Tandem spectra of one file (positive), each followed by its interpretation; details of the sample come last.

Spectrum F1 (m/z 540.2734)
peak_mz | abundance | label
233.1905 | 999 | C16H25O+
179.0486 | 261 | 
308.0905 | 231 | C10H18N3O6S+
162.0219 | 140 | C5H8NO3S+
76.0219 | 99 | C2H6NS+
234.1957 | 59 | 
233.0593 | 36 | 
Call: Likely formula C26H41N3O7S ([M+H]+, ion C26H42N3O7S+). Class: Carboxylic acids and derivatives. (p = 0.70). tR 4.5 min.

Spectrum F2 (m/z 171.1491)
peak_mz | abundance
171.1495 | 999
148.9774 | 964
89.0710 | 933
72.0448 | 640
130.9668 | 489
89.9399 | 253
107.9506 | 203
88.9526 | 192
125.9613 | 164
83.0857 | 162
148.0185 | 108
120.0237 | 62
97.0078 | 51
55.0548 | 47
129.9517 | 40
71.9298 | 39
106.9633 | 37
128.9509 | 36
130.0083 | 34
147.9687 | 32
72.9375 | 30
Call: Best ion formula, uncertain: C9H19N2O+. tR 4.5 min.

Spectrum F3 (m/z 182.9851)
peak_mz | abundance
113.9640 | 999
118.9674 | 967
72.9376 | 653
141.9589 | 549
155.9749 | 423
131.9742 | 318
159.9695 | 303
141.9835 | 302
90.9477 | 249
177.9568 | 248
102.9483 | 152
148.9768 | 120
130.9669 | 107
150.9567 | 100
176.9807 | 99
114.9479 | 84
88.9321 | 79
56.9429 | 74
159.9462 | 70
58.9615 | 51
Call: Reads as inorganic or metal-containing ion. (p = 0.80). tR 4.8 min.

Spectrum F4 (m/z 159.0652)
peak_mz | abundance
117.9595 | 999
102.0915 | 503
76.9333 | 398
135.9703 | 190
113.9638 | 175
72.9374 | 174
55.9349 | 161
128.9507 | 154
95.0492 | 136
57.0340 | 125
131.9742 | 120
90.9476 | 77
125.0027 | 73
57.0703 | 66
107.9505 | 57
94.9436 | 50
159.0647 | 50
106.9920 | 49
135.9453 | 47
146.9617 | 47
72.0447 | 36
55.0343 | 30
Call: Best ion formula, uncertain: C7H11O4+. This scan alone may not settle the call. Some main peaks are unassigned, so the spectrum may be mixed. tR 4.8 min.

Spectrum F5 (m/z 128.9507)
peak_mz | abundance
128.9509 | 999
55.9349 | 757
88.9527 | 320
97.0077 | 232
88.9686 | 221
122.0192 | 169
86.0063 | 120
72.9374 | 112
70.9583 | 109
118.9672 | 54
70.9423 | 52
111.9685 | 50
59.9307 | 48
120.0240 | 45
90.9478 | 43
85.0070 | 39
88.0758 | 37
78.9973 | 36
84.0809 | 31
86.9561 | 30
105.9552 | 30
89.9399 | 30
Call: Reads as inorganic or metal-containing ion. (p = 0.80). tR 4.9 min.

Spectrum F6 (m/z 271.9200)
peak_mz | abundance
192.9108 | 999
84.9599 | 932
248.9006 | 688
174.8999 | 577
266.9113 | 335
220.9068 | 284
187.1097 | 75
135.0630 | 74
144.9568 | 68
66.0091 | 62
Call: Reads as inorganic or metal-containing ion. (p = 0.80). tR 4.8 min.

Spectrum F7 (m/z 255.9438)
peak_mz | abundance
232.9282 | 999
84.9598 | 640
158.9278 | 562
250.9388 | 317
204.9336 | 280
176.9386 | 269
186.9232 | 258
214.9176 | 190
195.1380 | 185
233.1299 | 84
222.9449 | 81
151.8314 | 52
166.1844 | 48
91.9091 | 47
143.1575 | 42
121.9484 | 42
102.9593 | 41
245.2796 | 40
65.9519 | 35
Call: Reads as inorganic or metal-containing ion. (p = 0.80). tR 4.9 min.

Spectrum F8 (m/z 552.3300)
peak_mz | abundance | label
184.0735 | 999 | C5H15NO4P+
104.1072 | 696 | C5H14NO+
86.0965 | 251 | C5H12N+
125.0000 | 42 | C2H6O4P+
60.0812 | 39 | 
467.6575 | 39 | 
238.0126 | 34 | 
503.7404 | 33 | 
241.8661 | 33 | 
Call: A weak lead: LPC 18:2;O2, C26H50NO9P, [M+H]+. (p = 0.91). tR 4.5 min.

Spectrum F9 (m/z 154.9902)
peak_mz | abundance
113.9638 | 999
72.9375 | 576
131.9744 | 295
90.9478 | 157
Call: Reads as inorganic or metal-containing ion. (p = 0.80). tR 4.7 min.

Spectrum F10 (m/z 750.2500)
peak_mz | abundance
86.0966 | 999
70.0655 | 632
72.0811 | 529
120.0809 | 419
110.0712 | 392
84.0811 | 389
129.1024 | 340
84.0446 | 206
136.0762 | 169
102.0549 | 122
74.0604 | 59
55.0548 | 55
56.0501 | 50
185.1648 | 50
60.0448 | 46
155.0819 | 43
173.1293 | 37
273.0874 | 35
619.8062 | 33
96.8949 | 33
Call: Formula candidates: C37H40N3O14+ (score 0.14, explains 93%). Small ions: 136.0762 C8H10NO+, 129.1024 C6H13N2O+, 120.0809 C8H10N+, 110.0712 C5H8N3+, 102.0549 C4H8NO2+, 86.0966 C5H12N+, 84.0811 C5H10N+, 84.0446 C4H6NO+, 74.0604 C3H8NO+, 72.0811 C4H10N+, 70.0655 C4H8N+, 56.0501 C3H6N+, 55.0548 C4H7+. Possible markers: 136.0762 (tyrosine immonium), 120.0809 (phenylalanine immonium), 110.0712 (histidine immonium). tR 4.5 min.

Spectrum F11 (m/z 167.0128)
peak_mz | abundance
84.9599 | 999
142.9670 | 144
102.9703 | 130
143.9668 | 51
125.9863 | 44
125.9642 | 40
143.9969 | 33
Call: Reads as inorganic or metal-containing ion. (p = 0.80). tR 4.9 min.

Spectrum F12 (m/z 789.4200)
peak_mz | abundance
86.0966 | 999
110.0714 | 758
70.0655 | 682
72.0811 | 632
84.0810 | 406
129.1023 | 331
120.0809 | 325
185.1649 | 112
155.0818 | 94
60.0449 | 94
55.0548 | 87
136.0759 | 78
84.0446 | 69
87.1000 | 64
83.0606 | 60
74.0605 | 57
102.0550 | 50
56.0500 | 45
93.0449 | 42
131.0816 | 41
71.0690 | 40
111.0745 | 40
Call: Small ions: 155.0818 C7H11N2O2+, 136.0759 C8H10NO+, 129.1023 C6H13N2O+, 120.0809 C8H10N+, 110.0714 C5H8N3+, 102.0550 C4H8NO2+, 86.0966 C5H12N+, 84.0810 C5H10N+, 84.0446 C4H6NO+, 83.0606 C4H7N2+, 74.0605 C3H8NO+, 72.0811 C4H10N+, 70.0655 C4H8N+, 60.0449 C2H6NO+, 55.0548 C4H7+. Possible markers: 120.0809 (phenylalanine immonium), 110.0714 (histidine immonium), 86.0966 (leucine or isoleucine immonium). tR 4.5 min.

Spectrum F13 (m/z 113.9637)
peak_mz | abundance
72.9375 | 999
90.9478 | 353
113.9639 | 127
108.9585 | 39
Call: Reads as inorganic or metal-containing ion. (p = 0.80). tR 4.6 min.

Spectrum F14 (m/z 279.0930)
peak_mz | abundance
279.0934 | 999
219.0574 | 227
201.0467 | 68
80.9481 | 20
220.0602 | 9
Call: Best ion formula, uncertain: C18H16OP+. tR 4.8 min.

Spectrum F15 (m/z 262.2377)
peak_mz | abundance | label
262.2378 | 999 | C14H32NO3+ (precursor)
214.2166 | 369 | C13H28NO+
122.0812 | 109 | C4H12NO3+
74.0605 | 96 | C3H8NO+
84.9599 | 84 | 
88.0757 | 40 | C4H10NO+
58.0657 | 35 | C3H8N+
64.9780 | 32 | 
56.0500 | 29 | C3H6N+
118.0858 | 23 | C5H12NO2+
173.2170 | 21 | 
Call: Tentatively N,N-bis(2-hydroxyethyl)decan-1-amine oxide, CCCCCCCCCC[N+]([O-])(CCO)CCO or a related isomer (C14H31NO3, [M+H]+). (p = 0.63). tR 4.4 min.
Structure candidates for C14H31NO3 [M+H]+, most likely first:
N,N-bis(2-hydroxyethyl)decan-1-amine oxide, CCCCCCCCCC[N+]([O-])(CCO)CCO, p=0.63
other, p=0.37

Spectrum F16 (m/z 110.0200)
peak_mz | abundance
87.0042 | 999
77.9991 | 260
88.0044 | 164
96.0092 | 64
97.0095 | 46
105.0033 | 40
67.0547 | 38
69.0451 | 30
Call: Likely magnesium adduct ion: MgC2H4N3O+. This scan alone may not settle the call. (p = 0.89). tR 4.3 min.

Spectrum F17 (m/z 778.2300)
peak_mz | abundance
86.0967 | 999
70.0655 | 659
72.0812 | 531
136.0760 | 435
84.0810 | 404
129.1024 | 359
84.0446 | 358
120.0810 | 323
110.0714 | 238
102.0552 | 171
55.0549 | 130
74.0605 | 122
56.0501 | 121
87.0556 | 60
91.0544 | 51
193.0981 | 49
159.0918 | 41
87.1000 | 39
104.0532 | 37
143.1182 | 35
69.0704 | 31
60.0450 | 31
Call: Small ions: 136.0760 C8H10NO+, 129.1024 C6H13N2O+, 120.0810 C8H10N+, 110.0714 C5H8N3+, 102.0552 C4H8NO2+, 91.0544 C7H7+, 87.0556 C3H7N2O+, 86.0967 C5H12N+, 84.0810 C5H10N+, 84.0446 C4H6NO+, 74.0605 C3H8NO+, 72.0812 C4H10N+, 70.0655 C4H8N+. Possible markers: 136.0760 (tyrosine immonium), 120.0810 (phenylalanine immonium), 110.0714 (histidine immonium). tR 4.5 min.

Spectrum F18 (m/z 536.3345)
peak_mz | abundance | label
184.0734 | 999 | C5H15NO4P+
104.1070 | 903 | C5H14NO+
86.0966 | 168 | C5H12N+
518.3292 | 49 | 
354.7958 | 42 | 
145.1179 | 36 | 
60.0812 | 35 | 
524.1566 | 34 | 
352.0860 | 34 | 
Call: A weak lead: LPC 18:2;O, C26H50NO8P, [M+H]+. (p = 0.95). tR 5.0 min.

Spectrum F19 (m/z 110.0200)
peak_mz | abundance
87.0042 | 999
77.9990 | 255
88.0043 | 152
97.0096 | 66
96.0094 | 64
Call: Likely magnesium adduct ion: MgC2H4N3O+. This scan alone may not settle the call. (p = 0.89). tR 4.8 min.

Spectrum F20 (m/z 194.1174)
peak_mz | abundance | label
194.1178 | 999 | C11H16NO2+ (precursor)
135.0442 | 591 | C8H7O2+
58.0656 | 179 | C3H8N+
107.0492 | 35 | C7H7O+
111.9685 | 33 | 
71.9522 | 27 | 
Call: Tentatively (4-carboxyphenyl)methyl-trimethylazanium, C[N+](C)(C)Cc1ccc(C(=O)O)cc1 (C11H16NO2, [M]+). (p = 0.57). tR 4.7 min.
Structure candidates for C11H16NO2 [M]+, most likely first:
(4-carboxyphenyl)methyl-trimethylazanium, C[N+](C)(C)Cc1ccc(C(=O)O)cc1, p=0.57
(3-carboxyphenyl)methyl-trimethylazanium, C[N+](C)(C)Cc1cccc(C(=O)O)c1, p=0.06
other, p=0.37

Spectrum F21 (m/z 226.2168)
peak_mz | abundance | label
226.2169 | 999 | C14H28NO+ (precursor)
100.0758 | 235 | C5H10NO+
86.0603 | 100 | C4H8NO+
180.1384 | 39 | 
111.0801 | 27 | C7H11O+
145.9585 | 22 | 
98.0011 | 20 | 
217.2464 | 20 | 
95.0427 | 19 | 
92.8804 | 18 | 
Call: Likely formula C14H27NO ([M+H]+, ion C14H28NO+). (p = 0.74). tR 4.4 min.

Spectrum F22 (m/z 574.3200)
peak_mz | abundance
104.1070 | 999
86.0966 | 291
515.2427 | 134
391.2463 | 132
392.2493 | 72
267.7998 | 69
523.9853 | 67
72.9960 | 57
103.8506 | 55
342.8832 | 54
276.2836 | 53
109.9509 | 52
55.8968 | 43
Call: Formula candidates: C32H48NO6S+ (score 0.09, explains 49%). Small ions: 104.1070 C5H14NO+, 86.0966 C5H12N+. Possible markers: 104.1070 (choline), 86.0966 (leucine or isoleucine immonium). tR 4.5 min.

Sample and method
Organism or sample type: Mus musculus
Mass spectrometer: Q Exactive
Preparation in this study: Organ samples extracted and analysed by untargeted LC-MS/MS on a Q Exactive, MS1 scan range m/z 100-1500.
Run details: material: thymus; sex: female
Study: ABX 3D Mouse Plates 22-28
Keywords: 3DMouse
